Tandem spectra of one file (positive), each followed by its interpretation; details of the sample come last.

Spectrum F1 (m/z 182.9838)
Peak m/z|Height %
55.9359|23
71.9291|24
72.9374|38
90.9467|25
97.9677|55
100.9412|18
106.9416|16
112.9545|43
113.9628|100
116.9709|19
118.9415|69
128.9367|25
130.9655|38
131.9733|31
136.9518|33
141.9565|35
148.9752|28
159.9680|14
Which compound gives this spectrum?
Reads as inorganic or metal-containing ion. Elutes at 743 s.

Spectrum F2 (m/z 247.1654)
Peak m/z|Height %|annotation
107.0592|8|C6H7N2+
124.0854|100|C6H10N3+
125.0898|6|
148.0869|20|
165.1125|15|C8H13N4+ loss of C4H6N2
What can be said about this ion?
Ion formula probably C12H19N6+. Elutes at 731 s.

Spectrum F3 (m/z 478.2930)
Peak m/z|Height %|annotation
306.2780|100|C20H36NO+
307.2810|26|
431.2479|4|
449.2557|18|
Identity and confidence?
[M+H]+ of C23H44NO7P; a weak lead is GP-NAE 18:2, CCCCCC=CCC=CCCCCCCCC(=O)NCCOP(=O)(O)OCC(O)CO or something close to it. Class: Glycerophospholipids. Elutes at 363 s.
Chance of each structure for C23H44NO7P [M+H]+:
  GP-NAE 18:2, CCCCCC=CCC=CCCCCCCCC(=O)NCCOP(=O)(O)OCC(O)CO: 0.64
  CCCCCC=CCC=CCCCCCCCC(=O)C(CN)OP(=O)(O)OCC(O)CO: 0.04
  not listed: 0.32

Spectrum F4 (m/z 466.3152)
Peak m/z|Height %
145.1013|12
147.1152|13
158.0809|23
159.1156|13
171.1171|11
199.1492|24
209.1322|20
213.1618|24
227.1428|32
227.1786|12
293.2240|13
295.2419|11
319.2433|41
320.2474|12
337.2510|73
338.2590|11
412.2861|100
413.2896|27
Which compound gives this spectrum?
Ion formula C26H44NO6+; adduct and structure open. This scan alone may not settle the call. Elutes at 285 s.

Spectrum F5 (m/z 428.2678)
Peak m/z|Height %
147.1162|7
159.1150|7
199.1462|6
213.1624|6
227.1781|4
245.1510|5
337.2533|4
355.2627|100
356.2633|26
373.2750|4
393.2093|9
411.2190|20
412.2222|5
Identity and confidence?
By mass alone: 159.1150 C12H15+, 147.1162 C11H15+. No formula scored well. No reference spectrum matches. Elutes at 314 s.

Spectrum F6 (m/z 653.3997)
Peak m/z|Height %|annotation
126.0537|37|C6H8NO2+
127.0556|6|
138.0531|84|C7H8NO2+
144.0643|26|C6H10NO3+
168.0642|33|C8H10NO3+
186.0757|44|C8H12NO4+
204.0852|100|C8H14NO5+
205.0883|11|
222.0946|7|C8H16NO6+
321.2546|5|C24H33+
414.2975|7|C26H40NO3+
622.0204|5|
650.0303|8|
650.3619|6|
What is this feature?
[M+H]+ of C34H56N2O10; a weak lead is CC(=O)NC1C(OC2CCC3(C)C(C2)CC(O)C2C3CCC3(C)C(C(C)CCC(=O)NCC(=O)O)CCC23)OC(CO)C(O)C1O or something close to it. Elutes at 253 s.
Chance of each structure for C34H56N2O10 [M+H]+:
  CC(=O)NC1C(OC2CC3CC(O)CCC3(C)C3CCC4(C)C(C(C)CCC(=O)NCC(=O)O)CCC4C23)OC(CO)C(O)C1O: 0.30
  CC(=O)NC1C(OC2CCC3(C)C(C2)CC(O)C2C3CCC3(C)C(C(C)CCC(=O)NCC(=O)O)CCC23)OC(CO)C(O)C1O: 0.20
  not listed: 0.50

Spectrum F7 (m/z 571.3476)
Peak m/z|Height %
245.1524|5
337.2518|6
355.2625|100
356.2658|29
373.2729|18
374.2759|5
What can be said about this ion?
Ion formula C30H51O10+; adduct and structure open. Some main peaks are unassigned, so the spectrum may be mixed. Elutes at 287 s.

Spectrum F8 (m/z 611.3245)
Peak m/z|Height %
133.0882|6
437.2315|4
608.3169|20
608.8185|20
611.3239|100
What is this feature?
Ion formula probably C33H45N4O7+. What was isolated is the M+2 isotope of that ion. Elutes at 229 s.

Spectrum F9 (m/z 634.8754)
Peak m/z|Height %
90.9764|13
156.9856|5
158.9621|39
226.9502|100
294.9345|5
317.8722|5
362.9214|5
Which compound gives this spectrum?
Reads as inorganic or metal-containing ion. Elutes at 702 s.

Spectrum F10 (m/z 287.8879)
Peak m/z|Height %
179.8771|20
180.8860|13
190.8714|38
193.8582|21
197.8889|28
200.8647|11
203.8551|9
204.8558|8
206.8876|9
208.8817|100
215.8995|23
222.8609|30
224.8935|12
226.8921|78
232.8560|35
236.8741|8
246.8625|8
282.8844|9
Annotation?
Reads as inorganic or metal-containing ion. Elutes at 742 s.

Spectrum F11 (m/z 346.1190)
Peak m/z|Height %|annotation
217.0399|43|C11H6FN2O2+
218.0435|5|
258.0661|8|C13H9FN3O2+ loss of C4H8O2
286.0599|16|C14H9FN3O3+ loss of C3H8O
287.0689|38|C16H12FO4+ loss of CH5N3
288.0738|5|
328.1085|100|C17H15FN3O3+ loss of H2O
329.1110|16|
346.1186|92|precursor
What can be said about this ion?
Likely 3-oxociprofloxacin, O=C1CN(c2cc3c(cc2F)c(=O)c(C(=O)O)cn3C2CC2)CCN1 (C17H16FN3O4, [M+H]+). Class: Quinolines and derivatives. Elutes at 218 s.
Chance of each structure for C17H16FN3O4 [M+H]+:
  3-oxociprofloxacin, O=C1CN(c2cc3c(cc2F)c(=O)c(C(=O)O)cn3C2CC2)CCN1: 0.72
  not listed: 0.28

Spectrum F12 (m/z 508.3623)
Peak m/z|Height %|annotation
107.0842|10|C8H11+
109.1000|12|C8H13+
145.0992|13|C11H13+
147.1150|7|C11H15+
159.1139|9|
200.1270|8|C10H18NO3+
213.1612|20|C16H21+
227.1772|13|C17H23+
241.1927|14|C18H25+
253.1920|19|C19H25+
255.2081|11|C19H27+
351.3041|8|
379.2981|52|C27H39O+
380.3026|12|
397.3191|9|
454.3318|100|
455.3362|34|
456.3394|11|
Best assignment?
Likely formula C29H49NO6 ([M+H]+, ion C29H50NO6+). Elutes at 332 s.
Chance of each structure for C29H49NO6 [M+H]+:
  CC(CCCC(C)C1CCC2C3C(O)CC4CC(O)CCC4(C)C3CC(O)C12C)C(=O)NCC(=O)O (in silico): 0.16
  not listed: 0.84

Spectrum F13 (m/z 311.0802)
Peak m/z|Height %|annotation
92.0488|9|C6H6N+
108.0434|39|C6H6NO+
141.0527|6|C7H9O3+
154.0599|12|C6H8N3O2+
155.0673|6|
156.0101|32|C6H6NO2S+
156.0755|100|C6H10N3O2+
157.0782|7|
173.0573|7|
218.0219|8|C6H8N3O4S+ loss of C6H7N
230.0792|5|
245.1015|11|C12H13N4O2+ loss of H2O2S
311.0789|14|precursor
Which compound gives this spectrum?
Likely Sulfadimethoxine, COc1cc(NS(=O)(=O)c2ccc(N)cc2)nc(OC)n1 (C12H14N4O4S, [M+H]+). Class: Benzene and substituted derivatives. Elutes at 231 s.
Chance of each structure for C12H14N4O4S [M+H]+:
  Sulfadimethoxine, COc1cc(NS(=O)(=O)c2ccc(N)cc2)nc(OC)n1: 0.79
  sulphamoprine, COc1cc(OC)nc(NS(=O)(=O)c2ccc(N)cc2)n1: 0.09
  Sulfadoxine, COc1ncnc(NS(=O)(=O)c2ccc(N)cc2)c1OC: 0.05
  not listed: 0.07

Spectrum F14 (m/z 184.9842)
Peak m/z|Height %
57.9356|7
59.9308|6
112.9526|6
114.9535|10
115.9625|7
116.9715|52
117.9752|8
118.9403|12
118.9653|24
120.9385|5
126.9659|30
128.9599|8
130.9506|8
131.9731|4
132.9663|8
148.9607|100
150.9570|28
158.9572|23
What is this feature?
Reads as inorganic or metal-containing ion. Elutes at 734 s.

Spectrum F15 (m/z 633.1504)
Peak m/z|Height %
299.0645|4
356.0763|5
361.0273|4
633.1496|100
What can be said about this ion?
Reads as siloxane background ion. This scan alone may not settle the call. Elutes at 540 s.

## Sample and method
Organism: Homo sapiens
MS platform: impact
Material: feces
Clinical group: Crohn's disease
Treatment: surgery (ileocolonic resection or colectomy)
Data set: SEED Grants - IBD Fecal
